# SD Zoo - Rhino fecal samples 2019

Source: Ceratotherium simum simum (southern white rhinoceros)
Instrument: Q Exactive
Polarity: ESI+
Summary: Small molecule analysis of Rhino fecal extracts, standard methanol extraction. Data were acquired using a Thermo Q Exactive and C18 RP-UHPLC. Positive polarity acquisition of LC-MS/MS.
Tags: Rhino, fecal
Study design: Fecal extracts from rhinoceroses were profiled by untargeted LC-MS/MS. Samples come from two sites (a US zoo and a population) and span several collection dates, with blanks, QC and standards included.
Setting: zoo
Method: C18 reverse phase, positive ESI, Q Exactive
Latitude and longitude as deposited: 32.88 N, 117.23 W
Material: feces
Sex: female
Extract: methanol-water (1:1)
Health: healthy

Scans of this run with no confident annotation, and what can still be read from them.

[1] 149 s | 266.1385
65.9795: 4
100.0757: 100 "C5H10NO+"
107.0491: 18 "C7H7O+"
116.9417: 5
173.8730: 6
181.0026: 6
Interpretation: Tentative composition C14H20NO4+.

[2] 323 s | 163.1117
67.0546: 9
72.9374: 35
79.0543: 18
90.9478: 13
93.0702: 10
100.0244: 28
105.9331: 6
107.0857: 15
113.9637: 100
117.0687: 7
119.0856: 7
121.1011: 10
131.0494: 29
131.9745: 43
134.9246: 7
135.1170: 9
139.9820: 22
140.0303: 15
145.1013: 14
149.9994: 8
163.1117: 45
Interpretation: Tentative composition C11H15O+. Some main peaks are unassigned, so the spectrum may be mixed.

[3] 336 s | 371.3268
50.0498: 6
61.0549: 6
235.0791: 10
237.9325: 9
268.2636: 100 "C17H34NO+"
269.2647: 10
Interpretation: Tentative composition C21H43N2O3+.

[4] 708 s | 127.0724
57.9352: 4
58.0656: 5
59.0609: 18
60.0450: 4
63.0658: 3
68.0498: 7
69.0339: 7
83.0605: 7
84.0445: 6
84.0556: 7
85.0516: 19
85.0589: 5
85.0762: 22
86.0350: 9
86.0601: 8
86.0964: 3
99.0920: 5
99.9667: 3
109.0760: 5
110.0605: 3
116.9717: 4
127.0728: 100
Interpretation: Small ions: 86.0601 C4H8NO+, 85.0762 C4H9N2+, 84.0556 C3H6N3+, 84.0445 C4H6NO+, 83.0605 C4H7N2+, 68.0498 C4H6N+, 60.0450 C2H6NO+, 59.0609 C2H7N2+, 58.0656 C3H8N+. Commonly read as 84.0445 (glutamate or glutamine fragment), though other structures fit. Formula: undetermined. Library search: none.
